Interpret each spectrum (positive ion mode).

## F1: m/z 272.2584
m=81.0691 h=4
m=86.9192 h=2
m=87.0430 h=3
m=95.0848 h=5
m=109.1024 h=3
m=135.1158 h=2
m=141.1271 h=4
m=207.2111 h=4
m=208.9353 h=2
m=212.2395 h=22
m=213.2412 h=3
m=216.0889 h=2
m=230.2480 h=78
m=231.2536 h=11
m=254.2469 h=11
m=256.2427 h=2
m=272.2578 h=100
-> Tentatively N-dodecyl-N-(2-hydroxyethyl)acetamide, CCCCCCCCCCCCN(CCO)C(C)=O or a related isomer (C16H33NO2, [M+H]+). (p = 0.67). Observed at 5.0 min.
Assigned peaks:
- 81.0691: C6H9+
- 95.0848: C7H11+
- 141.1271: C9H17O+
- 207.2111: C15H27+ (loss of CH7NO2)
- 230.2480: C14H32NO+ (loss of C2H2O)
- 254.2469: C16H32NO+ (loss of H2O)
- 272.2578: C16H34NO2+ (precursor)
Ranked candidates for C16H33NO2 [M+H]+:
- 0.67 N-dodecyl-N-(2-hydroxyethyl)acetamide, CCCCCCCCCCCCN(CCO)C(C)=O
- 0.33 none of these

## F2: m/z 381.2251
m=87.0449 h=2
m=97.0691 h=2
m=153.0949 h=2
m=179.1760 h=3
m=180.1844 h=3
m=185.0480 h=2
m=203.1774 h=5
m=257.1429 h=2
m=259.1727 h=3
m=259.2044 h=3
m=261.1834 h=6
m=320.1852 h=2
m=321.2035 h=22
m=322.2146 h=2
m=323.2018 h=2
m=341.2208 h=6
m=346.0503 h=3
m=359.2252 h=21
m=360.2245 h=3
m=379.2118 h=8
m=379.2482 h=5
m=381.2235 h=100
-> Ion formula C19H34NaO6+; adduct and structure open. This scan alone may not settle the call. Observed at 5.0 min.

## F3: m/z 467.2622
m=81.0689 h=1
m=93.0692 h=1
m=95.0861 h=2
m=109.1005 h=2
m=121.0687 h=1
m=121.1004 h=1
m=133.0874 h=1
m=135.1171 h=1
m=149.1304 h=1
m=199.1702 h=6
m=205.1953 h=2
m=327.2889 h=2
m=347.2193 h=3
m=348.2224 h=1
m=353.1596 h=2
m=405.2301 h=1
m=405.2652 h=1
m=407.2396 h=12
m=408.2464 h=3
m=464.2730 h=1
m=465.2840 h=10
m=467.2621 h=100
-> Likely formula C23H40O8 ([M+Na]+, ion C23H40NaO8+). (p = 0.84). Observed at 5.1 min.
Assigned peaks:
- 81.0689: C6H9+
- 93.0692: C7H9+
- 95.0861: C7H11+
- 109.1005: C8H13+
- 121.1004: C9H13+
- 135.1171: C10H15+
- 205.1953: C15H25+
- 327.2889: C20H39O3+
- 407.2396: C21H36NaO6+ (loss of C2H4O2)
- 467.2621: C23H40NaO8+ (precursor)

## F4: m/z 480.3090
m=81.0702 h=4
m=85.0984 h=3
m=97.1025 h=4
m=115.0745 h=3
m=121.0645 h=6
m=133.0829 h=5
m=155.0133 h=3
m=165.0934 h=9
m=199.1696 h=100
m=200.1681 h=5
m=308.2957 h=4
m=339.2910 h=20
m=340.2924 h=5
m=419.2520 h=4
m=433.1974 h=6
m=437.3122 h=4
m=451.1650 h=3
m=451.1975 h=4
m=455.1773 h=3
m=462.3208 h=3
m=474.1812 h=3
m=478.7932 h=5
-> Tentative composition C23H47NO7P+. (p = 0.59). Observed at 5.1 min.
Assigned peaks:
- 81.0702: C6H9+
- 121.0645: C8H9O+
- 199.1696: C12H23O2+
- 419.2520: C21H40O6P+ (loss of C2H7NO)

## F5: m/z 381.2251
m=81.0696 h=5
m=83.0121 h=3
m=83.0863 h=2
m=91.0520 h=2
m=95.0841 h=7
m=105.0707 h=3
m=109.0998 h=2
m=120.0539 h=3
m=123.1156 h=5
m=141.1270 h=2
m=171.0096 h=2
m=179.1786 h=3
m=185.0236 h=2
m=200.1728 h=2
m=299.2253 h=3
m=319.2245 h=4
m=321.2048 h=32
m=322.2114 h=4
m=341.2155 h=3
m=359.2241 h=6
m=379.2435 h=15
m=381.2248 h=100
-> Likely formula C19H34O6 ([M+Na]+, ion C19H34NaO6+). This scan alone may not settle the call. (p = 0.93). Observed at 5.1 min.
Assigned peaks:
- 81.0696: C6H9+
- 83.0121: C4H3O2+
- 95.0841: C7H11+
- 109.0998: C8H13+
- 123.1156: C9H15+
- 141.1270: C9H17O+
- 179.1786: C13H23+
- 319.2245: C18H32NaO3+ (loss of CH2O3)
- 321.2048: C19H29O4+ (loss of H5NaO2)
- 381.2248: C19H34NaO6+ (precursor)

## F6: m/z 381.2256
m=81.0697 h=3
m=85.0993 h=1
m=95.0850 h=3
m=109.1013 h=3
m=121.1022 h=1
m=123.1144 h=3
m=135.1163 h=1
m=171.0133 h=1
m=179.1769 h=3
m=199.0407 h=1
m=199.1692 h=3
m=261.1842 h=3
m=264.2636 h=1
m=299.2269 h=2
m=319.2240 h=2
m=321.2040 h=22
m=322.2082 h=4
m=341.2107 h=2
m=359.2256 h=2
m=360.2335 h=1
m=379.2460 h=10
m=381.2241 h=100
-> Tentative composition C19H34NaO6+. This scan alone may not settle the call. (p = 0.78). Observed at 5.1 min.
Assigned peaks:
- 81.0697: C6H9+
- 95.0850: C7H11+
- 109.1013: C8H13+
- 135.1163: C10H15+
- 199.1692: C12H23O2+
- 261.1842: C17H25O2+
- 319.2240: C18H32NaO3+ (loss of CH2O3)
- 381.2241: C19H34NaO6+ (precursor)

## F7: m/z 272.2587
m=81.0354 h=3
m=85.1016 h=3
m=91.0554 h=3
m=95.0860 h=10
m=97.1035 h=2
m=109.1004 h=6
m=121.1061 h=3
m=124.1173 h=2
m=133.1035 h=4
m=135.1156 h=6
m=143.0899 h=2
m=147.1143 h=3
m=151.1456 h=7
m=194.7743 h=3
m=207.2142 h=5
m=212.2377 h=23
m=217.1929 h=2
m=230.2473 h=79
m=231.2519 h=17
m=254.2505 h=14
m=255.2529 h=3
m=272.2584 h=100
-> Ion formula C16H34NO2+; adduct and structure open. This scan alone may not settle the call. (p = 0.95). Observed at 5.0 min.
Assigned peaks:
- 95.0860: C7H11+
- 109.1004: C8H13+
- 135.1156: C10H15+
- 212.2377: C14H30N+ (loss of C2H4O2)
- 230.2473: C14H32NO+ (loss of C2H2O)
- 272.2584: C16H34NO2+ (precursor)

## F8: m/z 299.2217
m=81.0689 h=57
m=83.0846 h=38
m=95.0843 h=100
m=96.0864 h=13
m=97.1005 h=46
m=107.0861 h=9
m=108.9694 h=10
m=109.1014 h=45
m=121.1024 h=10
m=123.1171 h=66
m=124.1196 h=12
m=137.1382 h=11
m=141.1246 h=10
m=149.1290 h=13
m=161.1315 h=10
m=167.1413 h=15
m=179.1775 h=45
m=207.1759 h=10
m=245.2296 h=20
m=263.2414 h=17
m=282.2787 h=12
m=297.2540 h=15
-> Tentative composition C17H31O4+. (p = 0.83). Observed at 5.1 min.
Assigned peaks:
- 81.0689: C6H9+
- 83.0846: C6H11+
- 95.0843: C7H11+
- 97.1005: C7H13+
- 107.0861: C8H11+
- 109.1014: C8H13+
- 123.1171: C9H15+
- 161.1315: C12H17+
- 167.1413: C11H19O+
- 179.1775: C13H23+

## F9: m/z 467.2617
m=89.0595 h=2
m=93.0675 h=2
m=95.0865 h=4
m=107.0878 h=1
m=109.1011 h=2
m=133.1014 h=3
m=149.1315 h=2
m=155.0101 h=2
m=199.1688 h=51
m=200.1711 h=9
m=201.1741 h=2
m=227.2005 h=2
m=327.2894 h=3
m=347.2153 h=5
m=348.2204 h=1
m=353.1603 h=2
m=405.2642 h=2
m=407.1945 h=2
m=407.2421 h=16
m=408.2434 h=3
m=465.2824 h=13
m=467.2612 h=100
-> Likely formula C23H40O8 ([M+Na]+, ion C23H40NaO8+). (p = 0.84). Observed at 5.0 min.
Assigned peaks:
- 109.1011: C8H13+
- 133.1014: C10H13+
- 149.1315: C11H17+
- 199.1688: C12H23O2+
- 327.2894: C20H39O3+
- 407.2421: C23H35O6+ (loss of H5NaO2)
- 467.2612: C23H40NaO8+ (precursor)

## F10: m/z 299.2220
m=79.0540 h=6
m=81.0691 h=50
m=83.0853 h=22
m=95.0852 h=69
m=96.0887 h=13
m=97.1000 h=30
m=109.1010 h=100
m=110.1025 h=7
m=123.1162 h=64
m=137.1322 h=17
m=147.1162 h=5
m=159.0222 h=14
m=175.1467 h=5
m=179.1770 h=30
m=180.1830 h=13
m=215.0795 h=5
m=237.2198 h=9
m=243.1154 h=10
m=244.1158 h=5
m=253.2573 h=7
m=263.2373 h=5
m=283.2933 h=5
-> Likely formula C17H30O4 ([M+H]+, ion C17H31O4+). (p = 0.80). Observed at 5.1 min.
Assigned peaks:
- 79.0540: C6H7+
- 81.0691: C6H9+
- 83.0853: C6H11+
- 95.0852: C7H11+
- 97.1000: C7H13+
- 109.1010: C8H13+
- 123.1162: C9H15+
- 137.1322: C10H17+
- 147.1162: C11H15+
- 237.2198: C16H29O+ (loss of CH2O3)

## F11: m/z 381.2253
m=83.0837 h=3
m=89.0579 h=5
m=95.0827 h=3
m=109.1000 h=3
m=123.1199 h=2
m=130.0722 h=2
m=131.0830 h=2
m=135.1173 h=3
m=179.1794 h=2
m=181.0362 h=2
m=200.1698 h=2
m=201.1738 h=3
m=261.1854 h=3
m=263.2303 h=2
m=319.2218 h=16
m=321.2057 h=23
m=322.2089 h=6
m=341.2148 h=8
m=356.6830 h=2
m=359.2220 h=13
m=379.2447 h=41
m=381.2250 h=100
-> Ion formula C19H34NaO6+; adduct and structure open. This scan alone may not settle the call. Observed at 5.1 min.

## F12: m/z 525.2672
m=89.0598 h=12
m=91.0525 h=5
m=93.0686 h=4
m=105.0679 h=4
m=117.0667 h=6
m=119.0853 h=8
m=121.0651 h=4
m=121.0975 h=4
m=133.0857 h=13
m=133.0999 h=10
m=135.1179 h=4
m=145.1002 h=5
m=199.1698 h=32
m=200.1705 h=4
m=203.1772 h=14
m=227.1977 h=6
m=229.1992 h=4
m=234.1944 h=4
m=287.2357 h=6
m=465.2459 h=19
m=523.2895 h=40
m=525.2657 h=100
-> Losses from the precursor: C2H4O2 to 465.2459. By mass alone: 145.1002 C11H13+, 133.0999 C10H13+, 133.0857 C6H13O3+, 121.0651 C8H9O+, 119.0853 C9H11+, 89.0598 C4H9O2+. Formula: undetermined. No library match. Observed at 5.0 min.

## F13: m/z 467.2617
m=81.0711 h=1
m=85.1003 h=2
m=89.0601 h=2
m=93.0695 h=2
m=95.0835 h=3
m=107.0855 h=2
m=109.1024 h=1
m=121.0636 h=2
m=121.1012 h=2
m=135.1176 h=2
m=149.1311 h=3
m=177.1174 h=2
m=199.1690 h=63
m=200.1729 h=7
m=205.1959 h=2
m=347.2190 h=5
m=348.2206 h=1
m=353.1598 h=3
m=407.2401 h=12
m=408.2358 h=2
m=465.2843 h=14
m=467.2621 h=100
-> Likely formula C23H40O8 ([M+Na]+, ion C23H40NaO8+). (p = 0.84). Observed at 5.1 min.
Assigned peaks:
- 149.1311: C11H17+
- 199.1690: C12H23O2+
- 467.2621: C23H40NaO8+ (precursor)

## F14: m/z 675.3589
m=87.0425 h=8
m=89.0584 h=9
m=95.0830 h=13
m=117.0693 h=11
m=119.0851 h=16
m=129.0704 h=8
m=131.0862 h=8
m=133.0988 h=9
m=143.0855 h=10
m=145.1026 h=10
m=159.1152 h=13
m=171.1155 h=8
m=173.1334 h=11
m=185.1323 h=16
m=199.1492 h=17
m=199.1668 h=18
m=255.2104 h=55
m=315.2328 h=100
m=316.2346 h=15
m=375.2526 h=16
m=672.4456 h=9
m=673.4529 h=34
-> By mass alone: 171.1155 C13H15+, 143.0855 C11H11+, 129.0704 C10H9+, 119.0851 C9H11+, 117.0693 C9H9+, 89.0584 C4H9O2+. Formula: undetermined. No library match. Observed at 5.1 min.

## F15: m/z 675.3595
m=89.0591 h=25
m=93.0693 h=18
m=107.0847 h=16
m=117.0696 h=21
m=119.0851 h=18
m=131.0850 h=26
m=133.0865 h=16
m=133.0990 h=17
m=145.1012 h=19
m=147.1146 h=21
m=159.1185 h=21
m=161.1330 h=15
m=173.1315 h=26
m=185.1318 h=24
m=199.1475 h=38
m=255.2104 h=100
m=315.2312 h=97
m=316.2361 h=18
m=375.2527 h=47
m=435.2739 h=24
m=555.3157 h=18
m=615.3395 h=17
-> By mass alone: 173.1315 C13H17+, 145.1012 C11H13+, 131.0850 C10H11+, 119.0851 C9H11+, 117.0696 C9H9+, 107.0847 C8H11+, 93.0693 C7H9+, 89.0591 C4H9O2+. Formula: undetermined. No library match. Observed at 5.0 min.

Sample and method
Organism: Homo sapiens
Instrument: maXis
Preparation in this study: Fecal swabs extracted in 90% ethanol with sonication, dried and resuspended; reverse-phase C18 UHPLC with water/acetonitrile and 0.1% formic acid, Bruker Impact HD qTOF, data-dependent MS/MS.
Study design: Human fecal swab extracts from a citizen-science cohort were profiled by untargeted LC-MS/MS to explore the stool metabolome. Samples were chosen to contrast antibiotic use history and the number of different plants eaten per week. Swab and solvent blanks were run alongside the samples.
Extract: 90% ethanol
Material: feces (swab extract)
Title: AMG 500 09202016
Repository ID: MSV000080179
